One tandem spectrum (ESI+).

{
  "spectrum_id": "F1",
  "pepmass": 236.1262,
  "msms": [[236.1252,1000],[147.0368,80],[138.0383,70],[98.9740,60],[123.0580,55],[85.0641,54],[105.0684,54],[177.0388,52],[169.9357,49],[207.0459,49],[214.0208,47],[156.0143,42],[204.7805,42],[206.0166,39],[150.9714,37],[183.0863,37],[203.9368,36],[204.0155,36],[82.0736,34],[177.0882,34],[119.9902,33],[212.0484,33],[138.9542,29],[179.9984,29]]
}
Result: Ion formula probably C11H19NNaO3+. Another ion of the same compound would help confirm this. Retention time: 168 s.

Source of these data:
Organism or sample type: Homo sapiens
MS platform: maXis
Study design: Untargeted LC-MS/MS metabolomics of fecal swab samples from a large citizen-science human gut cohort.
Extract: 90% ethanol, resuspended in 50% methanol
Clinical group: unhealthy (not otherwise specified)
Material: feces
Data set: AmericanGut3K dataset
MassIVE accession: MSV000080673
